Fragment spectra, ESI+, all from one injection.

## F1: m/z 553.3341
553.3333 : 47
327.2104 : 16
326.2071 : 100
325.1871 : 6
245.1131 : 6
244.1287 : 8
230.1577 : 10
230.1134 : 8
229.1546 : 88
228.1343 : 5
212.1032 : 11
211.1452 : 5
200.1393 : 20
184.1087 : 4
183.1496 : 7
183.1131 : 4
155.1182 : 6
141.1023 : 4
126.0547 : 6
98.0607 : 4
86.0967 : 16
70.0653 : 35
Tentatively CCC(C)C(NC(=O)C(N)CC(N)=O)C(=O)N1CCCC1C(=O)N1CCCC1C(=O)NC(CC(C)C)C(=O)O or a related isomer (C26H44N6O7, [M+H]+). Likely class: Polypeptides. Confidence 0.53. Observed at 252 s.
Ranked candidates for C26H44N6O7 [M+H]+: CCC(C)C(NC(=O)C(N)CC(N)=O)C(=O)N1CCCC1C(=O)N1CCCC1C(=O)NC(CC(C)C)C(=O)O 0.30; CCC(C)C(NC(=O)C1CCCN1C(=O)C1CCCN1C(=O)C(NC(=O)C(N)CC(N)=O)C(C)CC)C(=O)O (in silico) 0.10; none of these 0.60

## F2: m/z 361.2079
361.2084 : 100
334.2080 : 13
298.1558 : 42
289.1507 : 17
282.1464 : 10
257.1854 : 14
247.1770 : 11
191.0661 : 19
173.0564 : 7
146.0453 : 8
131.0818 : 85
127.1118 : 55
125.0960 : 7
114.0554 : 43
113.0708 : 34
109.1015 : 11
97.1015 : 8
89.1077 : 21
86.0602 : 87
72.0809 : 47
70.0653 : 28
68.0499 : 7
Ion formula probably C15H29N4O6+. The call may need more than this one scan. Confidence 0.69. Observed at 254 s.
Ranked candidates for C15H28N4O6 [M+H]+: Ile-Gln-Thr, CCC(C)C(N)C(=O)NC(CCC(N)=O)C(=O)NC(C(=O)O)C(C)O 0.15; Leu-Gln-Thr, CC(C)CC(N)C(=O)NC(CCC(N)=O)C(=O)NC(C(=O)O)C(C)O 0.05; none of these 0.80

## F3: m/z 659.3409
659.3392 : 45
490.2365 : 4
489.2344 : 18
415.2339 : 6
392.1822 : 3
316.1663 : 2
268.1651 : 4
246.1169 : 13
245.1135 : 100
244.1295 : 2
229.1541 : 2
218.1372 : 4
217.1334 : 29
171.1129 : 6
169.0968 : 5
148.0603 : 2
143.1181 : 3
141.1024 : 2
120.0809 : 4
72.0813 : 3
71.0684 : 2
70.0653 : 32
Likely CC(NC(=O)C(N)C(C)C)C(=O)N1CCCC1C(=O)NC(Cc1ccccc1)C(=O)N1CCCC1C(=O)NC(CCC(=O)O)C(=O)O or a close isomer (C32H46N6O9, [M+H]+). Confidence 0.78. Observed at 246 s.
Ranked candidates for C32H46N6O9 [M+H]+: CC(NC(=O)C(N)C(C)C)C(=O)N1CCCC1C(=O)NC(Cc1ccccc1)C(=O)N1CCCC1C(=O)NC(CCC(=O)O)C(=O)O 0.78; none of these 0.22

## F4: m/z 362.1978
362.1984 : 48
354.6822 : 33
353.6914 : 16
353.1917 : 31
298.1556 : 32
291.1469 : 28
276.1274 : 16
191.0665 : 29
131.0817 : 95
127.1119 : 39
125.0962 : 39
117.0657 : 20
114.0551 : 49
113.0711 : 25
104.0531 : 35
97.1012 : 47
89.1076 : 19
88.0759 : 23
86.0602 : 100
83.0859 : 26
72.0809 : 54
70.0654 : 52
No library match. Formula: undetermined. By mass alone: 131.0817 C5H11N2O2+, 127.1119 C8H15O+, 125.0962 C8H13O+, 114.0551 C5H8NO2+, 97.1012 C7H13+, 86.0602 C4H8NO+, 72.0809 C4H10N+, 70.0654 C4H8N+. Observed at 251 s.

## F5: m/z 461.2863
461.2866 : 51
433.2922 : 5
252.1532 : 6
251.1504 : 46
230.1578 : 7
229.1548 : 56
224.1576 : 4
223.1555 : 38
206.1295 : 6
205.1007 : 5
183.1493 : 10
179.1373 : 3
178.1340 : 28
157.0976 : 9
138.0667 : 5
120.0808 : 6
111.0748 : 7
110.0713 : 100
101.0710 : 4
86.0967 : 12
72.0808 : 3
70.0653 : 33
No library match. Candidate ion formulas, none certain: C23H37N6O4+, score 0.10. By mass alone: 157.0976 C7H13N2O2+, 120.0808 C8H10N+, 110.0713 C5H8N3+, 86.0967 C5H12N+, 70.0653 C4H8N+. Observed at 247 s.

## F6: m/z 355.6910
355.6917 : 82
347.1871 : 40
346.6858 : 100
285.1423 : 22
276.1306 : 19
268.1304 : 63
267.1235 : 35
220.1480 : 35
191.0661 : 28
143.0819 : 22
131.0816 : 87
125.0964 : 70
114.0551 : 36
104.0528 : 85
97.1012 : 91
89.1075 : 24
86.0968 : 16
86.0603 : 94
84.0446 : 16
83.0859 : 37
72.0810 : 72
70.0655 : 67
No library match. Formula: undetermined. By mass alone: 131.0816 C5H11N2O2+, 125.0964 C8H13O+, 114.0551 C5H8NO2+, 97.1012 C7H13+, 86.0603 C4H8NO+, 83.0859 C6H11+, 72.0810 C4H10N+, 70.0655 C4H8N+. Observed at 252 s.

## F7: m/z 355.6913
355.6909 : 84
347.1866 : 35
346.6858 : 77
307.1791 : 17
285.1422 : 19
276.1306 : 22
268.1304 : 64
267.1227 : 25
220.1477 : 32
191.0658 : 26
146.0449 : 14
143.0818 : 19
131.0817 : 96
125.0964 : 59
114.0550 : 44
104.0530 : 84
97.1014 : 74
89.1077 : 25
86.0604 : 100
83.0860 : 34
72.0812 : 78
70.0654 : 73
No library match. Formula: undetermined. By mass alone: 131.0817 C5H11N2O2+, 125.0964 C8H13O+, 114.0550 C5H8NO2+, 97.1014 C7H13+, 86.0604 C4H8NO+, 83.0860 C6H11+, 72.0812 C4H10N+, 70.0654 C4H8N+. Observed at 255 s.

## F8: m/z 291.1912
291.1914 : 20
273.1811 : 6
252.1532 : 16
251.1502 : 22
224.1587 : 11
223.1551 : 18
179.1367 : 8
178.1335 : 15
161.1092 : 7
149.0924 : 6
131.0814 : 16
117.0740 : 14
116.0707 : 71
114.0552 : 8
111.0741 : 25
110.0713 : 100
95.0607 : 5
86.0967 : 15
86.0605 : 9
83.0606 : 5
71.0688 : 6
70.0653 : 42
Ion formula probably C13H27N2O5+. Observed at 253 s.

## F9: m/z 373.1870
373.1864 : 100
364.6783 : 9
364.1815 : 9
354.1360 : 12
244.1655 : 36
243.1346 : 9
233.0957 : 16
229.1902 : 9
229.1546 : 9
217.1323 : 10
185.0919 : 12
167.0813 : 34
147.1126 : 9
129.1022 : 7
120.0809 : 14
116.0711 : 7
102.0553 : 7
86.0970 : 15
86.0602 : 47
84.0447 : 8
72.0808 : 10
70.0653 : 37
Ion formula probably C19H25N4O4+. Another ion of the same compound would help confirm this. Confidence 0.60. Observed at 253 s.

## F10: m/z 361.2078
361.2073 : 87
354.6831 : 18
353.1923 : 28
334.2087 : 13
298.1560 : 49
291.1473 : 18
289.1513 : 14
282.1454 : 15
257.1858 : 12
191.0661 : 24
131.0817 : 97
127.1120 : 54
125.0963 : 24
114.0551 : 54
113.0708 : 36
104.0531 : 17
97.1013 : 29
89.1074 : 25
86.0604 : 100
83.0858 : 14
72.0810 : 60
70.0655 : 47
Ion formula probably C15H29N4O6+. The call may need more than this one scan. Confidence 0.78. Observed at 252 s.
Ranked candidates for C15H28N4O6 [M+H]+: Ile-Gln-Thr, CCC(C)C(N)C(=O)NC(CCC(N)=O)C(=O)NC(C(=O)O)C(C)O 0.17; Leu-Gln-Thr, CC(C)CC(N)C(=O)NC(CCC(N)=O)C(=O)NC(C(=O)O)C(C)O 0.05; none of these 0.78

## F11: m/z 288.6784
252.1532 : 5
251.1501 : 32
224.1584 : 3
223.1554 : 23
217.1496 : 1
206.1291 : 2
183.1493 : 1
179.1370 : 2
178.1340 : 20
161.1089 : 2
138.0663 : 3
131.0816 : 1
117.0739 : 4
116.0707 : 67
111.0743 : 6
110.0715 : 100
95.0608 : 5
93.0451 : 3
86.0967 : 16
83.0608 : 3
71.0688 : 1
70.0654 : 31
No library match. Formula: undetermined. By mass alone: 86.0967 C5H12N+, 70.0654 C4H8N+. Observed at 251 s.

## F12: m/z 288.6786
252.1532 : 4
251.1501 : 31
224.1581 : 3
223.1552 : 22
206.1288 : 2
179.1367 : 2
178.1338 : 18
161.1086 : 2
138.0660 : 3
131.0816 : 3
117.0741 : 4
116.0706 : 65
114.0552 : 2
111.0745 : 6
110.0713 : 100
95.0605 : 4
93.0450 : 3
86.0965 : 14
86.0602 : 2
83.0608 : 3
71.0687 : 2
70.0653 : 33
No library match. Formula: undetermined. By mass alone: 86.0965 C5H12N+, 70.0653 C4H8N+. Observed at 248 s.

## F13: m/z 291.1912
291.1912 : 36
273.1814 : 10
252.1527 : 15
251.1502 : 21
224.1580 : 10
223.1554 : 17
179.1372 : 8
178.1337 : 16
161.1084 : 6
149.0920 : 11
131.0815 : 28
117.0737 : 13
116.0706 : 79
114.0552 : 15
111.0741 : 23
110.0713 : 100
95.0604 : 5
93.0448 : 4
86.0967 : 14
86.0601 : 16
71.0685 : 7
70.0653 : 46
Ion formula probably C13H27N2O5+. Confidence 0.56. Observed at 250 s.

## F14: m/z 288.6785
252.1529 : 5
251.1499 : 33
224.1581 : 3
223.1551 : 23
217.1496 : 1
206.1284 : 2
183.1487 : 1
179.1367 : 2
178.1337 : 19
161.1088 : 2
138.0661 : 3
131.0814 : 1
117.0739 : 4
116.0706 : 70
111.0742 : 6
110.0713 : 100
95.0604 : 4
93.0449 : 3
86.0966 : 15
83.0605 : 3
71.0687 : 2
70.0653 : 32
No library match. Formula: undetermined. By mass alone: 86.0966 C5H12N+, 70.0653 C4H8N+. Observed at 250 s.

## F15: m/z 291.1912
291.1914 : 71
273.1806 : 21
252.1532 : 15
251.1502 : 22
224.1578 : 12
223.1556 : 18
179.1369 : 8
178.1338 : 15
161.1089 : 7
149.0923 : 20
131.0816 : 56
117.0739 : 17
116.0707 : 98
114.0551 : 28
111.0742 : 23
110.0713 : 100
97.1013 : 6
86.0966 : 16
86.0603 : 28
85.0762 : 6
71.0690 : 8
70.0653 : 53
Ion formula probably C13H27N2O5+. Confidence 0.56. Observed at 249 s.

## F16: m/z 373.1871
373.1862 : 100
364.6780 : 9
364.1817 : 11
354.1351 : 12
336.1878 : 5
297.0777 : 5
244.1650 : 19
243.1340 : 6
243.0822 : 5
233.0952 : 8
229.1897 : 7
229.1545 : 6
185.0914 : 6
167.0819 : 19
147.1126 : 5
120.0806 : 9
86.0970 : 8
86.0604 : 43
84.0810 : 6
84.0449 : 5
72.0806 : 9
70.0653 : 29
Ion formula probably C19H25N4O4+. Another ion of the same compound would help confirm this. Confidence 0.64. Observed at 255 s.

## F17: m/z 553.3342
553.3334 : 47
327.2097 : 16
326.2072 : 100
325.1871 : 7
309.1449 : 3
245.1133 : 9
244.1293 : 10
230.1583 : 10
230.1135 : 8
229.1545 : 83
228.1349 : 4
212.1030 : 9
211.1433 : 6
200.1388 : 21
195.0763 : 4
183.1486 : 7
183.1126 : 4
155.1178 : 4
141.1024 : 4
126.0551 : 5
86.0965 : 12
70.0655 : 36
Tentatively CCC(C)C(NC(=O)C(N)CC(N)=O)C(=O)N1CCCC1C(=O)N1CCCC1C(=O)NC(CC(C)C)C(=O)O or a related isomer (C26H44N6O7, [M+H]+). Likely class: Polypeptides. Confidence 0.53. Observed at 251 s.
Ranked candidates for C26H44N6O7 [M+H]+: CCC(C)C(NC(=O)C(N)CC(N)=O)C(=O)N1CCCC1C(=O)N1CCCC1C(=O)NC(CC(C)C)C(=O)O 0.30; CCC(C)C(NC(=O)C1CCCN1C(=O)C1CCCN1C(=O)C(NC(=O)C(N)CC(N)=O)C(C)CC)C(=O)O (in silico) 0.10; none of these 0.60

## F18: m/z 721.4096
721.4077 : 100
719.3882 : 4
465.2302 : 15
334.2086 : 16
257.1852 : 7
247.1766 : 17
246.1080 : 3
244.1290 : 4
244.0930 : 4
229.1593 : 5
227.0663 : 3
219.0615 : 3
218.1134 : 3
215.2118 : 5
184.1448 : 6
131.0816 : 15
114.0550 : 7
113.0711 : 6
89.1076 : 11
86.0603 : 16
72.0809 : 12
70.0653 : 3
Ion formula probably C30H57N8O12+. Confidence 0.61. Observed at 256 s.

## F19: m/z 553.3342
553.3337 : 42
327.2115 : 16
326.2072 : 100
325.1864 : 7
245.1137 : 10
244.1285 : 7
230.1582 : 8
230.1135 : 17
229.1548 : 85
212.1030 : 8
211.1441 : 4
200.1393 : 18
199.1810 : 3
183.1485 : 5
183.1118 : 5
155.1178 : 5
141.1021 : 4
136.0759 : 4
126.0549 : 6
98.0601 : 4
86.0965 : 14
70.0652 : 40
C26H45N6O7+; most likely C26H44N6O7 as [M+H]+. No structure assigned. Likely class: Polypeptides. This scan alone may not settle the call. Confidence 0.92. Observed at 248 s.

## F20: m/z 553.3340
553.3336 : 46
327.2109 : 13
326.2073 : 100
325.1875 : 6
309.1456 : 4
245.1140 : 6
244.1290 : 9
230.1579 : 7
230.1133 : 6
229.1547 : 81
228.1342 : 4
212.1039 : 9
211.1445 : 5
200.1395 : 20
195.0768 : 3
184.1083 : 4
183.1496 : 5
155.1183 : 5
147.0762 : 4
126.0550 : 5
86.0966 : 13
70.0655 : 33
Tentatively CCC(C)C(NC(=O)C(N)CC(N)=O)C(=O)N1CCCC1C(=O)N1CCCC1C(=O)NC(CC(C)C)C(=O)O or a related isomer (C26H44N6O7, [M+H]+). Likely class: Polypeptides. Confidence 0.53. Observed at 253 s.
Ranked candidates for C26H44N6O7 [M+H]+: CCC(C)C(NC(=O)C(N)CC(N)=O)C(=O)N1CCCC1C(=O)N1CCCC1C(=O)NC(CC(C)C)C(=O)O 0.30; CCC(C)C(NC(=O)C1CCCN1C(=O)C1CCCN1C(=O)C(NC(=O)C(N)CC(N)=O)C(C)CC)C(=O)O (in silico) 0.10; none of these 0.60

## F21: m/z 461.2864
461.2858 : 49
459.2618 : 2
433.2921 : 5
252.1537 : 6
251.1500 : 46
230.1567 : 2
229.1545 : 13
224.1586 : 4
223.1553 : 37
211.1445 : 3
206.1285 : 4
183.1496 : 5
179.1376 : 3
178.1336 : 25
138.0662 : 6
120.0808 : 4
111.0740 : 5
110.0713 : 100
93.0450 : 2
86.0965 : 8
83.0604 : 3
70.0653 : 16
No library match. Candidate ion formulas, none certain: C23H37N6O4+, score 0.09. By mass alone: 138.0662 C6H8N3O+, 110.0713 C5H8N3+, 86.0965 C5H12N+, 70.0653 C4H8N+. Observed at 251 s.

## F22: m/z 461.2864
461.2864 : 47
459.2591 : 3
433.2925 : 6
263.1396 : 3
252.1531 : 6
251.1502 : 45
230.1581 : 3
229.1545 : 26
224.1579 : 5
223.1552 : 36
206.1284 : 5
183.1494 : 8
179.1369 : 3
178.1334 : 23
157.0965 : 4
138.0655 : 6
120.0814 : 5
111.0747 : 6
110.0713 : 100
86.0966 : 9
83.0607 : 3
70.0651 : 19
Ion formula probably C23H37N6O4+. Confidence 0.57. Observed at 249 s.

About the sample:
Species: Burkholderia cenocepacia
MS platform: impact II
Sample: method: positive mode, impact II; strain: J2315; medium: M9 minimal medium; extract: C18 SPE
Title: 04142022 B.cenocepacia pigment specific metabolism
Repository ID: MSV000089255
